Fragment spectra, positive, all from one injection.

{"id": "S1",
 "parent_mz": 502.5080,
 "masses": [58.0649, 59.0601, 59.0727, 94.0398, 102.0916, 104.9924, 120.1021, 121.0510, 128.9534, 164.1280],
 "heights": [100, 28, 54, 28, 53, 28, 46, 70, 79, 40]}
Small ions: 164.1280 C7H18NO3+, 120.1021 C5H14NO2+, 102.0916 C5H12NO+, 94.0398 C4H4N3+, 59.0601 C2H7N2+, 58.0649 C3H8N+. Retention 129 s.

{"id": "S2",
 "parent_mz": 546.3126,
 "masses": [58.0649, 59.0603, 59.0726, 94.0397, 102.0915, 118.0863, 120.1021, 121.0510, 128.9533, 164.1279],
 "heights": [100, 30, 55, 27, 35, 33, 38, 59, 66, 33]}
Small ions: 164.1279 C7H18NO3+, 120.1021 C5H14NO2+, 118.0863 C5H12NO2+, 102.0915 C5H12NO+, 94.0397 C4H4N3+, 59.0603 C2H7N2+, 58.0649 C3H8N+. Retention 130 s.

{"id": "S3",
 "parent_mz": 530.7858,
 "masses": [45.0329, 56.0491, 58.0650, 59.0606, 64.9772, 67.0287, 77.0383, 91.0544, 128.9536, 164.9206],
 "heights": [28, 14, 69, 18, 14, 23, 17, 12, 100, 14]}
Small ions: 91.0544 C7H7+, 77.0383 C6H5+, 67.0287 C3H3N2+, 59.0606 C2H7N2+, 58.0650 C3H8N+, 56.0491 C3H6N+. Retention 130 s.

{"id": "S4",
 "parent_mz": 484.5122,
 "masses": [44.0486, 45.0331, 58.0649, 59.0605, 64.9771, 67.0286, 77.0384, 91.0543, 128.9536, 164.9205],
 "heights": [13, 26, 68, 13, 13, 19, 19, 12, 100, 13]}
Small ions: 91.0543 C7H7+, 77.0384 C6H5+, 59.0605 C2H7N2+, 58.0649 C3H8N+, 45.0331 C2H5O+. Retention 131 s.

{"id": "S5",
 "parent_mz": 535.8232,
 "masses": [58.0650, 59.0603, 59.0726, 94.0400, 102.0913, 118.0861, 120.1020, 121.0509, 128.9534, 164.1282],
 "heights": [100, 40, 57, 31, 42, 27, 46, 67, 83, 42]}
Small ions: 164.1282 C7H18NO3+, 120.1020 C5H14NO2+, 118.0861 C5H12NO2+, 102.0913 C5H12NO+, 94.0400 C4H4N3+, 59.0603 C2H7N2+, 58.0650 C3H8N+. Retention 131 s.

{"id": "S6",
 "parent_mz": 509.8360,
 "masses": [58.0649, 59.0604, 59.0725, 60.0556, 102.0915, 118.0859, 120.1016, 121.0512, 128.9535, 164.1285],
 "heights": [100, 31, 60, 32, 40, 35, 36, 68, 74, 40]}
Small ions: 164.1285 C7H18NO3+, 120.1016 C5H14NO2+, 118.0859 C5H12NO2+, 102.0915 C5H12NO+, 59.0604 C2H7N2+, 58.0649 C3H8N+. Retention 132 s.

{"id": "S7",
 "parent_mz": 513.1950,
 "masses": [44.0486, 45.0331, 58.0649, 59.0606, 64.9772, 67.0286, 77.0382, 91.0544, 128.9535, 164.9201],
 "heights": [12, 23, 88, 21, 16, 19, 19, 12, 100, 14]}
Small ions: 91.0544 C7H7+, 77.0382 C6H5+, 59.0606 C2H7N2+, 58.0649 C3H8N+, 45.0331 C2H5O+. Retention 133 s.

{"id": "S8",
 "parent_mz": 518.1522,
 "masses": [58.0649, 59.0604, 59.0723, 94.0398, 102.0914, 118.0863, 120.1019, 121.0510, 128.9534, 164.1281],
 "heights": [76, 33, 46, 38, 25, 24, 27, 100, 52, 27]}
Small ions: 164.1281 C7H18NO3+, 120.1019 C5H14NO2+, 118.0863 C5H12NO2+, 102.0914 C5H12NO+, 94.0398 C4H4N3+, 59.0604 C2H7N2+, 58.0649 C3H8N+. Retention 134 s.

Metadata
Organism listed for the study: Water
Method: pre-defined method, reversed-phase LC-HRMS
Material: drinking water passive sampler extract
Tags: Network
MassIVE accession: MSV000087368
